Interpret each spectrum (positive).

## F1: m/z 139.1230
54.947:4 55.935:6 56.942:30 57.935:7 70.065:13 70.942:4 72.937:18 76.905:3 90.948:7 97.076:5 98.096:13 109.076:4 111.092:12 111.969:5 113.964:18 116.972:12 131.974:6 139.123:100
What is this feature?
Ion formula probably C8H15N2+. The spectrum may be mixed. Observed at 149 s. Collision energy 57.

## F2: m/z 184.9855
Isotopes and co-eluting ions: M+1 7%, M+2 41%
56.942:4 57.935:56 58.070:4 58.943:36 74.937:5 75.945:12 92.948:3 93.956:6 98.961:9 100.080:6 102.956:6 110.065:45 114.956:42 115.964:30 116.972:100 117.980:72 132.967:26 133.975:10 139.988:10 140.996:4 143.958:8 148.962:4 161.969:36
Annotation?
Likely inorganic or metal-containing ion. Observed at 155 s. Collision energy 57.

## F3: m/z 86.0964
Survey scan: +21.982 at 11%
58.065:7[C3H8N+] 69.070:13[C5H9+] 86.096:100[C5H12N+ precursor]
What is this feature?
Ion C5H12N+, likely [M+H]+ of C5H11N; structure open. Observed at 158 s. Collision energy 57.

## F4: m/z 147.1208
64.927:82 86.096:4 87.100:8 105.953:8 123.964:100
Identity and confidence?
Composition C7H16NO2+; not identified further. The selected precursor is its M+1 isotope peak. The spectrum may be mixed. Observed at 160 s. Collision energy 57.

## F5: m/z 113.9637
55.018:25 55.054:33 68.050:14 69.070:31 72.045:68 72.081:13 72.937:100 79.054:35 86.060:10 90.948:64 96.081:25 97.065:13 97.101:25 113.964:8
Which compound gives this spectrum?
Probably not a sample metabolite as such: iron adduct ion, FeC2H4NO+. The spectrum may be mixed. Observed at 165 s. Collision energy 57.

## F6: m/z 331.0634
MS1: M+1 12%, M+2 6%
51.023:3 55.935:11 58.070:7 70.958:4 72.937:11 86.065:11 96.086:8 98.984:42 100.081:15 110.065:33 110.076:11 123.096:60 156.016:7 164.985:8 176.988:4[CH5O10+] 197.042:18[C7H10NaO5+] 197.877:4 210.186:10 213.037:46[C7H10NaO6+] 215.053:9[C7H12NaO6+] 228.025:4 231.048:17[C7H12NaO7+] 257.063:10[C9H14NaO7+] 266.876:7 287.074:100[C10H16NaO8+] 331.064:13[C11H16NaO10+ precursor]
Identity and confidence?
Ion formula probably C11H16NaO10+. Observed at 173 s. Collision energy 57.

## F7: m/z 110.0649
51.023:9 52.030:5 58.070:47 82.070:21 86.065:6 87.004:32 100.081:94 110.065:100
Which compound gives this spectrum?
No confident match or formula. The spectrum may be mixed. Observed at 174 s. Collision energy 57.

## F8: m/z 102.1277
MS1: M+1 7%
58.065:12[C3H8N+] 60.081:1[C3H10N+] 72.081:3[C4H10N+] 74.096:18[C4H12N+] 102.128:100[C6H16N+ precursor]
What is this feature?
[M+H]+ of C6H15N, probably Triethylamine, CCN(CC)CC. Observed at 176 s. Collision energy 57.
Possible structures for C6H15N [M+H]+ (probability): Triethylamine, CCN(CC)CC 0.77; not listed 0.23

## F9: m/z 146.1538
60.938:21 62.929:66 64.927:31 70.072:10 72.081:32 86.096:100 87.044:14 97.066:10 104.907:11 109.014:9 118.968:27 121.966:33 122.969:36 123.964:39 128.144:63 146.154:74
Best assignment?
Ion C8H20NO+, likely [M+H]+ of C8H19NO; structure open. Much of the strong signal is not assigned to this ion. The spectrum may be mixed. Observed at 178 s. Collision energy 57.

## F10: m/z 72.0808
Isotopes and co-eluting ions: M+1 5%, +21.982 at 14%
54.192:4 55.054:74[C4H7+] 55.601:4 56.050:10[C3H6N+] 57.057:20 65.726:5 72.081:100[C4H10N+ precursor]
What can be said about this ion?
Ion C4H10N+, likely [M+H]+ of C4H9N; structure open. Observed at 178 s. Collision energy 57.

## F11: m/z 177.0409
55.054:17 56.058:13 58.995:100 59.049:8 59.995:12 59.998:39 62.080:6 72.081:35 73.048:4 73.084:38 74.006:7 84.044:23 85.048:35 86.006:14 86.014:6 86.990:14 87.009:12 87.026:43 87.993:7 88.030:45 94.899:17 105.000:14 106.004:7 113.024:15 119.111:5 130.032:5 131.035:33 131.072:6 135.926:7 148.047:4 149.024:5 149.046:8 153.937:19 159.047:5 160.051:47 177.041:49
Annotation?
Composition C6H10NO3S+; not identified further. The selected precursor is its M+1 isotope peak. The spectrum may be mixed. Observed at 180 s. Collision energy 57.

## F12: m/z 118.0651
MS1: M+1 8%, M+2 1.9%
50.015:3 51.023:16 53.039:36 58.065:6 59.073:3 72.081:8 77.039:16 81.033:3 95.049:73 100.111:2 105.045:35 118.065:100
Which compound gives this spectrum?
Composition C8H8N+; not identified further. Observed at 181 s. Collision energy 57.

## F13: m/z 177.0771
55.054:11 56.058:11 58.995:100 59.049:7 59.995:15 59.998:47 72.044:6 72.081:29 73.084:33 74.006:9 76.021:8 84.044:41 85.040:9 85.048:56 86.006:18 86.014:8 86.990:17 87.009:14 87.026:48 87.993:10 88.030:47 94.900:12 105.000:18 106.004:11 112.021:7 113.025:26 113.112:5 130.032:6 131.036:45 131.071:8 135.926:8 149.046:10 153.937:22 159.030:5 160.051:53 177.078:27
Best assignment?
Ion C7H14NO2S+, likely [M+H]+ of C7H13NO2S; structure open. The selected precursor is its M+1 isotope peak. The spectrum may be mixed. Observed at 182 s. Collision energy 57.

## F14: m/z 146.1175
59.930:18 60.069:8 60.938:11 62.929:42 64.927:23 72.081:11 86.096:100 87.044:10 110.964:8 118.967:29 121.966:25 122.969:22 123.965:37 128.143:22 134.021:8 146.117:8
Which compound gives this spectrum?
Composition C7H16NO2+; not identified further. Much of the strong signal is not assigned to this ion. The spectrum may be mixed. Observed at 185 s. Collision energy 57.

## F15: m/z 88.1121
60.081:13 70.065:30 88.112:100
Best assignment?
Ion C5H14N+, likely [M+H]+ of C5H13N; structure open. The spectrum may be mixed. Observed at 186 s. Collision energy 57.

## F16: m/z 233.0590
53.039:7[C4H5+] 55.018:29[C3H3O+] 55.054:17[C4H7+] 56.050:6[C3H6N+] 58.995:29[C2H3S+] 70.065:9[C4H8N+] 72.081:28[C4H10N+] 74.006:55[C2H4NS+] 76.039:5[C2H6NO2+] 79.054:9[C6H7+] 81.057:4 82.065:10[C5H8N+] 84.044:26[C4H6NO+] 84.081:5[C5H10N+] 85.011:7[C4H5S+] 85.040:12[C3H5N2O+] 86.990:4 87.026:35[C4H7S+] 94.065:8[C6H8N+] 96.081:10[C6H10N+] 112.039:23[C5H6NO2+] 113.042:26[C6H9S+] 116.017:11[C4H6NOS+] 130.050:100[C5H8NO3+] 130.068:73[C6H12NS+] 130.085:15 131.045:5[C4H7N2O3+] 177.033:11[C5H9N2O3S+] 216.069:80
Annotation?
Ion formula probably C8H13N2O4S+. The spectrum may be mixed. Observed at 188 s. Collision energy 57.

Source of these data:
Sample origin: Homo sapiens
Acquired on: Thermo Q Exactive HF hybrid Orbitrap
Treatment: mock infection (DMEM only)
Strain: A549
Material: A549 cells
Time: 4 days
Run details: genotype: Human
Dataset: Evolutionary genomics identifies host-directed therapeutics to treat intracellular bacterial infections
